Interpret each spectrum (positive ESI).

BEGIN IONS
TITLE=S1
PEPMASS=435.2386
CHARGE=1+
81.0706 36 C6H9+
93.0705 26 C7H9+
95.0863 46 C7H11+
97.1019 19 C7H13+
99.0448 13 C5H7O2+
105.0705 11 C8H9+
107.0862 27 C8H11+
109.1018 37 C8H13+
119.0860 16 C9H11+
121.1020 16 C9H13+
123.1173 48 C9H15+
125.0967 10 C8H13O+
133.1018 27 C10H13+
145.1016 14 C11H13+
147.1173 15 C11H15+
151.1123 30 C10H15O+
159.1173 22 C12H15+
181.0498 16 C9H9O4+
183.0657 12 C9H11O4+
189.0915 20 C12H13O2+
197.0815 100 C10H13O4+
201.0914 11 C13H13O2+
205.0863 13 C12H13O3+
207.1023 14 C12H15O3+
215.1436 12 C15H19O+
217.0868 50 C13H13O3+
229.0862 15 C14H13O3+
235.0964 41 C13H15O4+
241.0871 15
247.0969 16 C14H15O4+
249.1122 24 C14H17O4+
259.0983 10 C15H15O4+
261.1128 47 C15H17O4+
269.1184 10
275.1284 11 C16H19O4+
301.1452 11 C18H21O4+
END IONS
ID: Tentative composition C24H35O7+. (p = 0.59). Retention 14.9 min.

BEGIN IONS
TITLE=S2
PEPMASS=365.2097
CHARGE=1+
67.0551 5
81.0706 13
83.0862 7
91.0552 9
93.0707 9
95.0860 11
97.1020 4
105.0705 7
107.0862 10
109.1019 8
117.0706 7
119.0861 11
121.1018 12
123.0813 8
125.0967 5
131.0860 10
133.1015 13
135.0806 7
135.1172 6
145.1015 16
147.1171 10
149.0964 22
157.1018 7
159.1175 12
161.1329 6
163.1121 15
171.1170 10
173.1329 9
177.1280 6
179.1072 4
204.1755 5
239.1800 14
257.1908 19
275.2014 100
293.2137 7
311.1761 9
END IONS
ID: Small ions: 173.1329 C13H17+, 171.1170 C13H15+, 161.1329 C12H17+, 159.1175 C12H15+, 157.1018 C12H13+, 147.1171 C11H15+, 145.1015 C11H13+, 135.1172 C10H15+, 133.1015 C10H13+, 131.0860 C10H11+, 123.0813 C8H11O+, 121.1018 C9H13+, 119.0861 C9H11+, 117.0706 C9H9+, 109.1019 C8H13+, 107.0862 C8H11+, 105.0705 C8H9+, 95.0860 C7H11+, 93.0707 C7H9+, 91.0552 C7H7+, 83.0862 C6H11+, 81.0706 C6H9+. Formula candidates: C22H30NaO3+, score 0.25; C24H29O3+, score 0.18. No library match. Retention 14.4 min.

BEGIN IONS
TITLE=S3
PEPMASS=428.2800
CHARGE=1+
67.0552 4 C5H7+
81.0705 6 C6H9+
93.0707 5 C7H9+
95.0861 9 C7H11+
97.0656 4
99.0450 4
105.0705 4 C8H9+
107.0862 6 C8H11+
109.0654 4 C7H9O+
109.1019 6 C8H13+
119.0861 5 C9H11+
123.0808 7 C8H11O+
125.0968 5 C8H13O+
131.0862 4 C10H11+
133.1013 7 C10H13+
135.1171 4 C10H15+
145.1016 10 C11H13+
147.1172 9 C11H15+
157.1014 4 C12H13+
159.1173 7 C12H15+
161.1332 8 C12H17+
173.0963 4 C12H13O+
175.1124 6 C12H15O+
193.1233 5 C12H17O2+
199.1491 5 C15H19+
256.1006 6
305.2277 6 C23H29+
323.2375 18 C23H31O+
333.2219 21 C24H29O+ (loss of C2H9NO3)
341.2485 28 C23H33O2+ (loss of C3H5NO2)
346.1847 5
351.2326 53 C24H31O2+ (loss of C2H7NO2)
356.2677 11
357.2713 4
369.2432 100 C24H33O3+ (loss of C2H5NO)
387.2552 9 C24H35O4+ (loss of C2H3N)
END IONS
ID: Tentative composition C26H38NO4+. This ion alone may not settle the call. (p = 0.89). Retention 14.4 min.

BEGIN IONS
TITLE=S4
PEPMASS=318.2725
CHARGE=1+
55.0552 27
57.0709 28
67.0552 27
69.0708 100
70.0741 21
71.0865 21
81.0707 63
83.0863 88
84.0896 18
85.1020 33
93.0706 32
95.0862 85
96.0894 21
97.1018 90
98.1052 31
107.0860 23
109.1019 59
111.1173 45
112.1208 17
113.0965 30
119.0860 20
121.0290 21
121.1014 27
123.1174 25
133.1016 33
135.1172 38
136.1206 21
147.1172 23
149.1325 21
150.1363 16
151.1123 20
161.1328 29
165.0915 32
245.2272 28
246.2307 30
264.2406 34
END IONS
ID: C18H37O4+; most likely C18H36O4 as [M+H]+. No structure assigned. What was isolated is the M+1 isotope of that ion. (p = 0.87). Retention 14.9 min.

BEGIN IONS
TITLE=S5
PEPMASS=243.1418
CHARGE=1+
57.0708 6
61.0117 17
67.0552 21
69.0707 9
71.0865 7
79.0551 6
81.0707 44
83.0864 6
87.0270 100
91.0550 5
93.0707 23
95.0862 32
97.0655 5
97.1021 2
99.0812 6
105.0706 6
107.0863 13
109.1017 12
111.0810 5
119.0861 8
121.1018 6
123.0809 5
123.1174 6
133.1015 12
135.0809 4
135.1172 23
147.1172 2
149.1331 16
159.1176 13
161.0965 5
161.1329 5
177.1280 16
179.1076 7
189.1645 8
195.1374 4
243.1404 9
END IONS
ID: Formula candidates: C13H23O2S+, score 0.85. If C13H23O2S+: fragment formulas: 179.1076 C11H15O2+, 177.1280 C12H17O+, 161.1329 C12H17+, 161.0965 C11H13O+, 159.1176 C12H15+, 149.1331 C11H17+, 135.1172 C10H15+, 135.0809 C9H11O+, 133.1015 C10H13+, 123.1174 C9H15+, 123.0809 C8H11O+, 121.1018 C9H13+, 119.0861 C9H11+, 111.0810 C7H11O+, 109.1017 C8H13+, 107.0863 C8H11+, 105.0706 C8H9+, 99.0812 C6H11O+, 97.0655 C6H9O+, 95.0862 C7H11+, 93.0707 C7H9+, 91.0550 C7H7+, 87.0270 C4H7S+, 83.0864 C6H11+, 81.0707 C6H9+, 79.0551 C6H7+, 71.0865 C5H11+, 69.0707 C5H9+, 67.0552 C5H7+, 61.0117 C2H5S+, 57.0708 C4H9+. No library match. Retention 14.9 min.

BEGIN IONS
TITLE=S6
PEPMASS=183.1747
57.0344 15 C3H5O+
57.0708 27 C4H9+
67.0552 20 C5H7+
69.0707 33 C5H9+
71.0500 17 C4H7O+
71.0864 17 C5H11+
81.0708 47 C6H9+
83.0861 27 C6H11+
85.0293 14
85.0656 23 C5H9O+ (loss of C7H14)
93.0705 18 C7H9+ (loss of C5H14O)
95.0499 17
95.0861 93 C7H11+ (loss of C5H12O)
105.0342 43
105.0706 16
107.0859 27
109.0654 23
109.1018 77 C8H13+ (loss of C4H10O)
113.9643 26
119.0858 15
121.0655 18
121.1016 15 C9H13+ (loss of C3H10O)
123.0444 41
123.0810 65
123.1173 88 C9H15+ (loss of C3H8O)
125.0967 26 C8H13O+ (loss of C4H10)
137.0604 31
137.0962 27
137.1322 16 C10H17+ (loss of C2H6O)
141.9586 10
147.1173 26
165.0550 21
165.0913 100
165.1281 39
165.1645 18 C12H21+ (loss of H2O)
183.1752 22 C12H23O+ precursor
END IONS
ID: C12H23O+; most likely C12H22O as [M+H]+. No structure assigned. (p = 0.96). Retention 14.6 min.

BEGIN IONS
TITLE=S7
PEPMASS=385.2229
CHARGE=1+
81.0707 27 C6H9+
93.0707 22 C7H9+
95.0862 46 C7H11+
97.0655 27 C6H9O+
101.0604 26 C5H9O2+
107.0861 43 C8H11+
109.1019 30 C8H13+
113.0602 22 C6H9O2+
119.0859 23 C9H11+
121.1019 32 C9H13+
123.0810 53 C8H11O+
131.0860 34 C10H11+
133.1016 32 C10H13+
135.1172 42 C10H15+
137.0967 31 C9H13O+
141.0915 25 C8H13O2+
147.1172 26 C11H15+
149.0965 22 C10H13O+
151.0758 21 C9H11O2+
151.1122 60 C10H15O+
159.1171 23 C12H15+
161.0965 37 C11H13O+
163.1121 27 C11H15O+
169.0868 42 C9H13O3+
173.0966 30 C12H13O+
179.1072 49 C11H15O2+
185.1331 31 C14H17+
203.1438 53 C14H19O+
213.1282 100
221.1542 62 C14H21O2+
231.1384 67
263.1650 37 C16H23O3+
303.1962 31 C19H27O3+ (loss of CH6O4)
321.2227 45
349.2175 41
367.2271 58
END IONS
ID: C20H33O7+; most likely C20H32O7 as [M+H]+. No structure assigned. (p = 0.79). Retention 14.2 min.

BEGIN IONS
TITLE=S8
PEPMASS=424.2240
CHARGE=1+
81.0706 2
84.0815 46 C5H10N+
86.0972 8 C5H12N+
91.0550 2
93.0707 2
103.0547 3
105.0704 5 C8H9+
106.0657 3
120.0813 100 C8H10N+
121.1017 2
130.0654 7 C9H8N+
131.0495 3
148.0760 67 C9H10NO+
166.0865 8 C9H12NO2+
186.1283 41 C13H16N+
188.1435 3
192.1391 3
203.1549 3
214.1232 9 C14H16NO+
222.1283 10 C16H16N+
231.1497 79 C14H19N2O+
238.1444 2
241.1343 2
259.1444 2
268.1335 7 C17H18NO2+
277.1554 59 C15H21N2O3+
278.1591 2
289.1807 2
325.2010 3
333.1970 49 C22H25N2O+ (loss of C2H5NO3)
334.2004 2
335.2379 2
353.2480 6
371.2582 5
378.2640 2
379.2025 24 C23H27N2O3+ (loss of CH3NO)
END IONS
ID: C24H30N3O4+; most likely C24H29N3O4 as [M+H]+. No structure assigned. (p = 0.78). Retention 14.6 min.

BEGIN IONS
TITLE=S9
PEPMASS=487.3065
81.0707 17 C6H9+
95.0862 49 C7H11+
107.0861 24 C8H11+
109.1018 29 C8H13+
119.0860 23 C9H11+
121.1017 27 C9H13+
133.1014 29 C10H13+
135.1172 25 C10H15+
145.1015 21 C11H13+
147.1172 20 C11H15+
149.0965 62 C10H13O+
149.1329 16 C11H17+
159.1172 34 C12H15+
161.1329 33 C12H17+
171.1170 15 C13H15+
173.1330 43 C13H17+
175.1485 25 C13H19+
177.1279 100 C12H17O+
185.1328 33 C14H17+
187.1487 53 C14H19+
189.1279 49 C13H17O+
189.1644 21 C14H21+
199.1487 31 C15H19+
201.1645 23 C15H21+
205.1590 23 C14H21O+
207.1394 21 C13H19O2+
217.1593 43 C15H21O+
223.1691 18 C14H23O2+
231.1385 15 C15H19O2+
233.1540 35 C15H21O2+
245.1536 15 C16H21O2+
393.2771 21
405.2719 19
411.2903 22 C27H39O3+ (loss of C2H4O3)
423.2805 23
451.3292 16
END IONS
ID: Tentative composition C29H43O6+. (p = 0.81). Retention 13.9 min.

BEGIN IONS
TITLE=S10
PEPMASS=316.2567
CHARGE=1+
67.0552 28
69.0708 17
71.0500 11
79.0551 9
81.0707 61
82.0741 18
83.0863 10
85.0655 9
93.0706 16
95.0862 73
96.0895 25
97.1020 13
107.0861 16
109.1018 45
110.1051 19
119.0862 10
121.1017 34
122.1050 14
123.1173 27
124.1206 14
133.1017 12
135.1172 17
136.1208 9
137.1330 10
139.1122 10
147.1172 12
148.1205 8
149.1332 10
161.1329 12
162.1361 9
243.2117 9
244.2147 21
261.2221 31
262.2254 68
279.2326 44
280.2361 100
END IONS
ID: Tentative composition C18H35O4+. What was isolated is the M+1 isotope of that ion. (p = 0.68). Retention 14.8 min.

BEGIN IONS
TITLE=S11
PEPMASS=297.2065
67.0552 13 C5H7+
69.0708 8 C5H9+
71.0500 5 C4H7O+
81.0707 31 C6H9+
83.0863 7 C6H11+
85.0655 4 C5H9O+
93.0705 8 C7H9+
95.0862 39 C7H11+
97.0655 4 C6H9O+
97.1018 7 C7H13+
107.0862 8 C8H11+
109.1017 27 C8H13+
119.0862 4 C9H11+
121.1017 18 C9H13+
123.1173 21 C9H15+
131.0859 4
133.1016 9 C10H13+
135.1173 10 C10H15+
137.1328 10 C10H17+
139.1122 8 C9H15O+
145.1015 5 C11H13+
147.1174 12 C11H15+
149.1328 8 C11H17+
151.1121 5 C10H15O+
159.1175 5 C12H15+
161.1328 9 C12H17+
163.1486 4
165.1278 4 C11H17O+
173.1328 5
181.1229 4 C11H17O2+
187.1487 4 C14H19+
243.1751 7 C17H23O+ (loss of 3 H2O)
243.2116 14
261.1859 13 C17H25O2+ (loss of 2 H2O)
261.2218 52
279.2326 100
END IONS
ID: Composition C17H29O4+; not identified further. (p = 0.96). Retention 14.8 min.

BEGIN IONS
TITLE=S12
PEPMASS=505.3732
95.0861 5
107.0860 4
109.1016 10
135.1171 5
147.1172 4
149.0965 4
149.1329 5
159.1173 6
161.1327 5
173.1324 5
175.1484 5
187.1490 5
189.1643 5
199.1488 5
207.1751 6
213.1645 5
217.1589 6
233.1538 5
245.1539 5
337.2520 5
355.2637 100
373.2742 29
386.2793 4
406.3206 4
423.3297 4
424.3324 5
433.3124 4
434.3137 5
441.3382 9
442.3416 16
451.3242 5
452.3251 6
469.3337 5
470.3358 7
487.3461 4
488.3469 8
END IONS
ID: Small ions: 159.1173 C12H15+, 109.1016 C8H13+, 95.0861 C7H11+. Formula: undetermined. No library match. Retention 15.0 min.

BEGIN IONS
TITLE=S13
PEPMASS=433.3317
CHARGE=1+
81.0708 31 C6H9+
85.0654 20 C5H9O+
93.0705 21 C7H9+
95.0862 40 C7H11+
97.1019 29 C7H13+
98.9848 20
105.0704 38 C8H9+
106.0737 14
107.0859 30 C8H11+
109.1016 22 C8H13+
113.0603 32 C6H9O2+
119.0861 18 C9H11+
121.1015 27 C9H13+
131.0857 15 C10H11+
133.1013 23 C10H13+
135.1172 31 C10H15+
137.0461 100
141.0912 22 C8H13O2+
145.1016 21 C11H13+
147.1172 29 C11H15+
149.1329 15 C11H17+
159.1173 24 C12H15+
161.1328 25 C12H17+
173.1326 16 C13H17+
175.1487 13 C13H19+
187.1486 36 C14H19+
201.1640 31 C15H21+
203.1803 45 C15H23+
209.1541 52 C13H21O2+
213.1650 27 C16H21+
215.1799 22 C16H23+
221.1536 24 C14H21O2+
241.1956 19 C18H25+
254.2041 21 C19H26+•
255.2111 90 C19H27+
397.3112 91 C27H41O2+ (loss of 2 H2O)
END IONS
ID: Composition C27H45O4+; not identified further. Class: Steroids and steroid derivatives. (p = 1.00). Retention 14.4 min.
Structure candidates, most likely first: CC(CCCC(C)C1C(O)CC2C3C(O)CC4CC(O)CCC4(C)C3CCC21C)C(=O)O as [M+H-H2O]+ (18%); 3beta,4beta-dihydroxycholest-5-en-26-oate, CC(CCCC(C)C1CCC2C3CC=C4C(O)C(O)CCC4(C)C3CCC12C)C(=O)O as [M+H]+ (5%); CC(CCCC(C)C1CC(O)C2C3C(O)CC4CC(O)CCC4(C)C3CCC12C)C(=O)O as [M+H-H2O]+ (3%); none of these (74%)

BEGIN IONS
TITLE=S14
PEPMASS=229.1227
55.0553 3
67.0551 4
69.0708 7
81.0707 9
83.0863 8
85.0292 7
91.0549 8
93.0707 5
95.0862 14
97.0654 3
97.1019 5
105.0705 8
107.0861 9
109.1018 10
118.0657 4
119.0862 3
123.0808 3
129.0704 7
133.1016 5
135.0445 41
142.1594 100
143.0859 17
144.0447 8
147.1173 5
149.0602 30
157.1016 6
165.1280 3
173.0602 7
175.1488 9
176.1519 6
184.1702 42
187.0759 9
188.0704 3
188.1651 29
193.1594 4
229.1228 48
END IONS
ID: Composition C15H17O2+; not identified further. Much of the strong signal is not assigned to this ion. Retention 13.9 min.

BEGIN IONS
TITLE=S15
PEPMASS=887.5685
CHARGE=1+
155.0859 5 C12H11+
173.0967 4
183.1170 1
209.1333 2
227.1433 1
233.1531 1
275.1808 2
293.1899 3
311.2014 20 C21H27O2+
315.2114 1
325.2163 2
333.2219 5
351.2323 8
369.2430 100
370.2466 2
387.2538 36
END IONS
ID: Tentative composition C52H80NaO10+. This ion alone may not settle the call. (p = 0.56). Retention 14.5 min.

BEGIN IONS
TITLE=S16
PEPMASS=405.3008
81.0707 34 C6H9+
93.0705 19 C7H9+
95.0863 36 C7H11+
105.0703 20 C8H9+
107.0862 27 C8H11+
109.1017 23 C8H13+
121.1017 100 C9H13+
123.0811 18 C8H11O+
125.0966 18 C8H13O+
130.0502 16
133.1017 20 C10H13+
135.0809 18 C9H11O+
135.1173 18 C10H15+
145.1014 26 C11H13+
147.1174 23 C11H15+
149.1328 18 C11H17+
151.0759 22 C9H11O2+
159.1171 31 C12H15+
161.1330 29 C12H17+
173.0969 25 C12H13O+
173.1335 19 C13H17+
175.1126 32 C12H15O+
177.1278 27 C12H17O+
187.1488 38 C14H19+
191.1077 22 C12H15O2+
191.1438 18 C13H19O+
205.1594 44 C14H21O+
215.1436 29 C15H19O+
233.1541 46 C15H21O2+
251.1622 16
323.2374 20 C23H31O+ (loss of C2H10O3)
333.2221 37
341.2471 19 C23H33O2+ (loss of C2H8O2)
351.2327 85
369.2423 61
387.2531 45
END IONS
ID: Tentative composition C25H41O4+. (p = 0.76). Retention 14.6 min.

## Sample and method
Source: Mus musculus
Instrument: Q-Exactive
Study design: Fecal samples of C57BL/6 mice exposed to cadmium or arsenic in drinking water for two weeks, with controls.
Run details: medium: drinking water; time: 2 weeks exposure; material: feces; method: nanoLC Q-Exactive positive DDA; strain: C57BL/6
Study: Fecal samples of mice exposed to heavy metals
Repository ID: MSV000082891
